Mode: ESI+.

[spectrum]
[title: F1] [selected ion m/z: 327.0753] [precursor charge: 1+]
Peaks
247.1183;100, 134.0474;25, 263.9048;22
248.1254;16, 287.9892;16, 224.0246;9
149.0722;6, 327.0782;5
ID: Losses from the precursor: SO3 to 247.1183. Ranked ion formulas (unconfirmed): C11H21O7P2+ (48% of fragment height); C12H15N4O5S+ (47% of fragment height). Retention 81 s.

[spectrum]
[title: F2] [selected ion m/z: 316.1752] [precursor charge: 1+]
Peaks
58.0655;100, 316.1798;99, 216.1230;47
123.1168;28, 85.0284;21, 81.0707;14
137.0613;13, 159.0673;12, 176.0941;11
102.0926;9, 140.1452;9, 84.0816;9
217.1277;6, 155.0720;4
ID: Ranked ion formulas (unconfirmed): C15H26NO6+ (69% of fragment height). Assuming C15H26NO6+: main product ions: 216.1230 C10H18NO4+, 123.1168 C9H15+, 85.0284 C4H5O2+, 84.0816 C5H10N+, 81.0707 C6H9+, 58.0655 C3H8N+. Retention 68 s.

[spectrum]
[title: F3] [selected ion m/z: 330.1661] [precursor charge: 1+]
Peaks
106.0500;100 C3H8NO3+, 197.1316;51, 86.0964;35 C5H12N+
194.9439;32, 60.0452;27 C2H6NO+, 225.0580;26
287.0590;22, 243.0671;16, 305.0681;15
84.0448;10 C4H6NO+, 175.1206;9, 95.0859;7 C7H11+
263.0095;7, 269.0480;6, 81.0708;6 C6H9+
71.0863;6 C5H11+, 192.9653;6, 225.1249;5
308.9011;5, 60.0427;4
ID: The ion is C14H24N3O6+. Class: Carboxylic acids and derivatives. A better scan would help confirm this. Confidence 0.96. Retention 74 s.
Chance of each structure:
Glu-Leu-Ser, CC(C)CC(NC(=O)C(N)CCC(=O)O)C(=O)NC(CO)C(=O)O as [M+H-H2O]+ (11%)
CC(C)CC(NC(=O)C1CCC(=O)N1)C(=O)NC(CO)C(=O)O as [M+H]+ (in silico) (7%)
Glu-Ile-Ser, CCC(C)C(NC(=O)C(N)CCC(=O)O)C(=O)NC(CO)C(=O)O as [M+H-H2O]+ (3%)
not listed (79%)

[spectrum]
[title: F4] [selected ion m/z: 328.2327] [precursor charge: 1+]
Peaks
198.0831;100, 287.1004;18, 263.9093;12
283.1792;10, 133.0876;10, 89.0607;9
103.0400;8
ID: Ion formula probably C14H34NO7+. This spectrum alone may not be enough to confirm it. Some main peaks are unassigned, so the spectrum may be mixed. Retention 90 s.

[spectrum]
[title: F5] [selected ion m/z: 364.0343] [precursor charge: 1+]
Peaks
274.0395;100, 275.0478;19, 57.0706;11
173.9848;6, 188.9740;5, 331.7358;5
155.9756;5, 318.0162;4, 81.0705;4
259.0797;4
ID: Low-mass fragments fit 57.0706 C4H9+. Ranked ion formulas (unconfirmed): C12H16NO8P2+ (87% of fragment height). Retention 93 s.

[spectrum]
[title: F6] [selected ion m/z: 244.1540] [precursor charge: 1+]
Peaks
85.0284;100 C4H5O2+, 185.0810;32 C9H13O4+ (loss of C3H9N), 244.1538;30 precursor
83.0492;13 C5H7O+, 113.9637;10, 60.0812;6 C3H10N+
101.0607;5, 86.0317;4
ID: The ion is C12H22NO4+. A better scan would help confirm this. Confidence 0.95. Retention 59 s.

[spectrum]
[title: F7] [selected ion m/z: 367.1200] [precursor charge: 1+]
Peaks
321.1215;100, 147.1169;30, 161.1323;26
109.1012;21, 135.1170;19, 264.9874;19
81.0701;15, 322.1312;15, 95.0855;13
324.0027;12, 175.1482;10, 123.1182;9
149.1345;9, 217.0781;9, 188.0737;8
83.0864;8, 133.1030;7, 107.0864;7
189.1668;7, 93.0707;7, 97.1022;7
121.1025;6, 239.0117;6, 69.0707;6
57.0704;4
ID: Low-mass fragments fit 161.1323 C12H17+, 147.1169 C11H15+, 135.1170 C10H15+, 109.1012 C8H13+, 107.0864 C8H11+, 95.0855 C7H11+, 93.0707 C7H9+, 83.0864 C6H11+, 81.0701 C6H9+, 69.0707 C5H9+. Ranked ion formulas (unconfirmed): C20H20N2O3P+ (71% of fragment height). Retention 63 s.

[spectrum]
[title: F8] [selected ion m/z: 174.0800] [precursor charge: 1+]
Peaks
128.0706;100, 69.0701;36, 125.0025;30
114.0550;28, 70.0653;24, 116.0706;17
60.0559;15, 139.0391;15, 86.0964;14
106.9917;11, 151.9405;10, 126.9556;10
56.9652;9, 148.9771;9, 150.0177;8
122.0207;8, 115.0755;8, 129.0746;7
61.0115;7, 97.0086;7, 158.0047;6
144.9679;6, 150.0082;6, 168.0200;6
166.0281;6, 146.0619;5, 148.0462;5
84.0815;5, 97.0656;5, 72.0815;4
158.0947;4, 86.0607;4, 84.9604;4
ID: Low-mass fragments fit 86.0964 C5H12N+, 70.0653 C4H8N+, 69.0701 C5H9+. Commonly read as 70.0653 (proline immonium), though other structures fit. Retention 83 s.

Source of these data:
Organism: Homo sapiens
Mass spectrometer: Q Exactive
Preparation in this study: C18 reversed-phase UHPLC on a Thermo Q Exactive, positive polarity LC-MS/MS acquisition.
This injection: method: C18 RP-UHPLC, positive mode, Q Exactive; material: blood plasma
Study: ONR HumanStudy
